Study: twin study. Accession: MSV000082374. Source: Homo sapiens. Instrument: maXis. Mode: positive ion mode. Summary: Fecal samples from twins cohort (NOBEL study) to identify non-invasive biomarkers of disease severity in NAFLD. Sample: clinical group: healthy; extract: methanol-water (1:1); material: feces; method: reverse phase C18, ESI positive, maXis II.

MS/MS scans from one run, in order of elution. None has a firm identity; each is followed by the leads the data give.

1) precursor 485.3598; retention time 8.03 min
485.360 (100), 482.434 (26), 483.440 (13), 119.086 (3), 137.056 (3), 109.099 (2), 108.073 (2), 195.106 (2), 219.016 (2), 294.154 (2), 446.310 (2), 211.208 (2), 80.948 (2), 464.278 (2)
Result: Tentative composition C29H50NaO4+. This ion alone may not settle the call.

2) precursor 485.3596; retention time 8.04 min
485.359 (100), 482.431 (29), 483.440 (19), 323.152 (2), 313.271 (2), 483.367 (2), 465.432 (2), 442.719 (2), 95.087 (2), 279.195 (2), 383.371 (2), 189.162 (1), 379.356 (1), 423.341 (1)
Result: Composition C29H50NaO4+; not identified further. This ion alone may not settle the call.

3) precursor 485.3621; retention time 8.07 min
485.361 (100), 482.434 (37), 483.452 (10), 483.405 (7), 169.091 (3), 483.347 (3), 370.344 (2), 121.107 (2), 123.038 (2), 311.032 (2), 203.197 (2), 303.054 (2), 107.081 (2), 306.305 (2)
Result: Tentative composition C31H49O4+.

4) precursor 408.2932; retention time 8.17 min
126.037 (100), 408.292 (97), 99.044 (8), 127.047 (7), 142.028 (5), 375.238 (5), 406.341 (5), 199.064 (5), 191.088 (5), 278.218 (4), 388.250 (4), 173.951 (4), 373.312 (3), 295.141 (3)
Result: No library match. Candidate ion formulas, none certain: C24H42NO2S+, score 0.50. If right, neutral C24H41NO2S, [M+H]+. If C24H42NO2S+: fragment formulas: 191.088 C12H15S+, 126.037 C6H8NS+, 99.044 C5H7O2+.

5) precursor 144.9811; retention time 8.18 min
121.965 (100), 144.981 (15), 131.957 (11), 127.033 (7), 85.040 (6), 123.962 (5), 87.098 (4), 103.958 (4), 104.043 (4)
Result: Tentative composition C2H7ClO3P+. This scan alone may not settle the call. Much of the strong signal is not assigned to this ion.

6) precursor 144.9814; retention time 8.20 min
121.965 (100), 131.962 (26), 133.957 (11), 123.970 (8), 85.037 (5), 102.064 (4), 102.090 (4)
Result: Reads as inorganic or metal-containing ion. (p = 0.80)

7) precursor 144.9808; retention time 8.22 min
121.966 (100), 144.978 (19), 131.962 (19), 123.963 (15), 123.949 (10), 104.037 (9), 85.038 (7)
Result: Reads as inorganic or metal-containing ion. (p = 0.80)

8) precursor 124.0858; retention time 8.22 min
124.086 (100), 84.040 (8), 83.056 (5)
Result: Tentative composition C6H10N3+. This scan alone may not settle the call.

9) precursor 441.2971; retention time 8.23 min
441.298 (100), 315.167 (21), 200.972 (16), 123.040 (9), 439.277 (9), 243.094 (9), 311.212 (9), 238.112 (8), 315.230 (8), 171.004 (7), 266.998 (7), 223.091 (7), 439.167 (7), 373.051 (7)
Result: Tentative composition C26H42NaO4+. This scan alone may not settle the call.

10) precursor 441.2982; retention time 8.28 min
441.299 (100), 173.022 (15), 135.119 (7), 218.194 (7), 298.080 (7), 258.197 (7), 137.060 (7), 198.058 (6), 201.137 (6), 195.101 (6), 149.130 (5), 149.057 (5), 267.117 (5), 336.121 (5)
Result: Tentative composition C26H42NaO4+. This scan alone may not settle the call.

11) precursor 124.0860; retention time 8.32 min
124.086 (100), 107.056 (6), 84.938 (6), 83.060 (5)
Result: Tentative composition C6H10N3+.

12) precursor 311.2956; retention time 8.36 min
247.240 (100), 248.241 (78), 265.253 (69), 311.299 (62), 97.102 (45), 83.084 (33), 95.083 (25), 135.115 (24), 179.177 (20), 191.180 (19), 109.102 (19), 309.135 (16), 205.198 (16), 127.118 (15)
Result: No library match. No formula scored well. Losses from the precursor: C2H6O to 265.253. Small ions: 97.102 C7H13+, 83.084 C6H11+.

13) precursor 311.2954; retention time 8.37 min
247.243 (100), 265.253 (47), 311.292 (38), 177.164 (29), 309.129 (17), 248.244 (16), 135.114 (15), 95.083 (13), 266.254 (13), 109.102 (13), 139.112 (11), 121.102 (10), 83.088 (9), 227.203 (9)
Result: Composition C20H39O2+; not identified further.

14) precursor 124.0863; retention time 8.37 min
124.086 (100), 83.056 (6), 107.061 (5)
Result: Tentative composition C6H10N3+. This scan alone may not settle the call.

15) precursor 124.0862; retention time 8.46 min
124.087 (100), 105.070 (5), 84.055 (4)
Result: Tentative composition C6H10N3+. This scan alone may not settle the call.

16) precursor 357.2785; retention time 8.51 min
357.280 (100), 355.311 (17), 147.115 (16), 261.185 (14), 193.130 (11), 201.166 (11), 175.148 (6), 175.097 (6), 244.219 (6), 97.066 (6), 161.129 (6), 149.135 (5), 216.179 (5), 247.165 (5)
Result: Tentative composition C24H37O2+.

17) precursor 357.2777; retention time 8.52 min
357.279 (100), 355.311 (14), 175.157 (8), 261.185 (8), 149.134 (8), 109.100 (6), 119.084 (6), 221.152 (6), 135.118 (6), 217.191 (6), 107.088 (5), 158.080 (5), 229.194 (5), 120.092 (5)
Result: Tentative composition C24H37O2+.

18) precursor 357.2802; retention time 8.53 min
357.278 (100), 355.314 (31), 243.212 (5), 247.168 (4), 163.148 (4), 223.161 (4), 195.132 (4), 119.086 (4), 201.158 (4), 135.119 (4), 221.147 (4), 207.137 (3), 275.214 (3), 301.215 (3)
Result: Tentative composition C24H37O2+. This scan alone may not settle the call.

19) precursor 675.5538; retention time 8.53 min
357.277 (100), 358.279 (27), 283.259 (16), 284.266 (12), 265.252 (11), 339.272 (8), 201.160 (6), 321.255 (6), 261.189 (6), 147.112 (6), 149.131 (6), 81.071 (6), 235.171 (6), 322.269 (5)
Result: Tentative composition C42H75O6+. This scan alone may not settle the call. (p = 0.83).
Peak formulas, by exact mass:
  81.071: C6H9+
  149.131: C11H17+
  265.252: C18H33O+
  321.255: C24H33+
  357.277: C24H37O2+

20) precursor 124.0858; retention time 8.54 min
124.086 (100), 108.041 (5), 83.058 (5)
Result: Tentative composition C6H10N3+. This scan alone may not settle the call.

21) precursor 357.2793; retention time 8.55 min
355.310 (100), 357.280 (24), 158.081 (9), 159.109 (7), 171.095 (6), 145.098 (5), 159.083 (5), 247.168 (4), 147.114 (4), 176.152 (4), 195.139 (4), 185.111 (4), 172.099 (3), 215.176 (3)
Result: Tentative composition C24H37O2+. This scan alone may not settle the call. Much of the strong signal is not assigned to this ion.

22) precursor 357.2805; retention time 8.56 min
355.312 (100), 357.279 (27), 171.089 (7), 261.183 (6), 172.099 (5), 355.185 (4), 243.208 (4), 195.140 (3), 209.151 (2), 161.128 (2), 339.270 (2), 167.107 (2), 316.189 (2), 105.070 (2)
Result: Tentative composition C24H37O2+. This scan alone may not settle the call. Much of the strong signal is not assigned to this ion.

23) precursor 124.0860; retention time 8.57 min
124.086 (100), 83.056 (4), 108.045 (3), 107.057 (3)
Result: Composition C6H10N3+; not identified further. This scan alone may not settle the call.

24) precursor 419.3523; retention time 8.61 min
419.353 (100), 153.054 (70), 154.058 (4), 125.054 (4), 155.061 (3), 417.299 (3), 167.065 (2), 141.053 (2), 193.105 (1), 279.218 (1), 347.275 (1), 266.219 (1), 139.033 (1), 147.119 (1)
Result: Tentative composition C27H47O3+. This scan alone may not settle the call. (p = 0.81).
Peak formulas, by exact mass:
  153.054: C8H9O3+
  419.353: C27H47O3+ precursor

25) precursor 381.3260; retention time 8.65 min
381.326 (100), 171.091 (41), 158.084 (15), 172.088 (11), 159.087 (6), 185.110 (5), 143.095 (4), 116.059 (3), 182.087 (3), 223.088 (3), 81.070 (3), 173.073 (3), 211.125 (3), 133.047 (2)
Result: Tentative composition C26H41N2+. This scan alone may not settle the call. (p = 0.73).
Peak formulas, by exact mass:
  81.070: C6H9+
  158.084: C10H10N2+•
  171.091: C11H11N2+
  381.326: C26H41N2+ precursor

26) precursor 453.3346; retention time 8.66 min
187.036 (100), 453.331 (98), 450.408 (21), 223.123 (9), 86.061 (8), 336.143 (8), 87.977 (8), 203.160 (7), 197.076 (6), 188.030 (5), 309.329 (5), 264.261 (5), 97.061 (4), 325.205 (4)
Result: Tentative composition C30H45O3+. This scan alone may not settle the call. Much of the strong signal is not assigned to this ion.

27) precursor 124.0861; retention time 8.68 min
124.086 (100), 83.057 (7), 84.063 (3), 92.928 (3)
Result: Composition C6H10N3+; not identified further. This scan alone may not settle the call.

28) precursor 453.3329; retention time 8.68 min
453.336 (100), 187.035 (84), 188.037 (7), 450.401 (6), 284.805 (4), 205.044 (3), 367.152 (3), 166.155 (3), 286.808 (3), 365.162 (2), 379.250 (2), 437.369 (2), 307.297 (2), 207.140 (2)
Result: Tentative composition C30H45O3+. This scan alone may not settle the call.

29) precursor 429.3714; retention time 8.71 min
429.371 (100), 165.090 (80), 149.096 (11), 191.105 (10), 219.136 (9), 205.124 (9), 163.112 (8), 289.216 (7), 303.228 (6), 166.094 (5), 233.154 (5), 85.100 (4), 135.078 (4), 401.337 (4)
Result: Tentative composition C29H49O2+. Likely class: Prenol lipids. (p = 0.77).
Structure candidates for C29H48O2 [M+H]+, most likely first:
  Cc1c(C)c2c(c(C)c1O)C=CC(C)(CCCC(C)CCCC(C)CCCC(C)C)O2 0.30
  C=C(C)C(CCC(C)CCCC(C)C)CCC1(C)CCc2c(C)c(O)c(C)c(C)c2O1 0.06
  something else 0.64
Peak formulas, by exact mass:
  85.100: C6H13+
  149.096: C10H13O+
  163.112: C11H15O+
  165.090: C10H13O2+
  191.105: C12H15O2+
  219.136: C14H19O2+
  233.154: C15H21O2+
  289.216: C19H29O2+
  429.371: C29H49O2+ precursor
